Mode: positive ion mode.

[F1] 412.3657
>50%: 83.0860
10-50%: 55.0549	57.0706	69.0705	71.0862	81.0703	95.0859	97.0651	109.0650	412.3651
The ion is C29H47O+. The selected precursor is its M+1 isotope peak. Estimated probability 0.97. RT = 581 s

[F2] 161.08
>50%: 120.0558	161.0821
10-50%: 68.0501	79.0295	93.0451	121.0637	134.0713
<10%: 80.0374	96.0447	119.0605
Low-mass fragments fit 96.0447 C5H6NO+, 93.0451 C5H5N2+, 79.0295 C4H3N2+, 68.0501 C4H6N+. No confident formula. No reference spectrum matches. RT = 582 s

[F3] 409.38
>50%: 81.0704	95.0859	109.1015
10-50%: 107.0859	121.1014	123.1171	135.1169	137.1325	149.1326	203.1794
Low-mass fragments fit 149.1326 C11H17+, 137.1325 C10H17+, 135.1169 C10H15+, 123.1171 C9H15+, 121.1014 C9H13+, 109.1015 C8H13+, 107.0859 C8H11+, 95.0859 C7H11+, 81.0704 C6H9+. No confident formula. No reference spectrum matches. RT = 585 s

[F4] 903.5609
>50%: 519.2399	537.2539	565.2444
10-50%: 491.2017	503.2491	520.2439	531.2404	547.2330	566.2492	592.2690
No confident formula. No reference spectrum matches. RT = 585 s

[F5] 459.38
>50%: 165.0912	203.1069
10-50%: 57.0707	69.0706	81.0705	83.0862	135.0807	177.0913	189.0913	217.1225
Low-mass fragments fit 135.0807 C9H11O+, 83.0862 C6H11+, 81.0705 C6H9+, 69.0706 C5H9+. No confident formula. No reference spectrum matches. RT = 585 s

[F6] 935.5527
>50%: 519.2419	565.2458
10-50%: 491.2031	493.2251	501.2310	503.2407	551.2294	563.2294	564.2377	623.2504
No confident formula. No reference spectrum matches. RT = 586 s

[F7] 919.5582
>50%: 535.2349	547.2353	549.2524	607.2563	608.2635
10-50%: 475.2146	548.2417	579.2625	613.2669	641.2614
No confident formula. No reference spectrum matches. RT = 589 s

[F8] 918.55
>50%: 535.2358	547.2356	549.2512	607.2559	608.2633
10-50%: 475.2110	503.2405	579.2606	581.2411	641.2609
Tentative composition C55H73N4O8+. The selected precursor is its M+1 isotope peak. Estimated probability 0.56. RT = 589 s

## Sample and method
Sample origin: Euphorbiaceae
Mass spectrometer: Q-Exactive Plus
Preparation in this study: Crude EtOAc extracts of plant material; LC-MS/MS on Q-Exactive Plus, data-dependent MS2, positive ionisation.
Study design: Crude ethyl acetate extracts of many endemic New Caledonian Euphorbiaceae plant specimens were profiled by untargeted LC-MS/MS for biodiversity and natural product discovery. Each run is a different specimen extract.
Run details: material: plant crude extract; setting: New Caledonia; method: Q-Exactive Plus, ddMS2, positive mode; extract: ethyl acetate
Title: New Caledonian Euphorbiaceae part2
Accession: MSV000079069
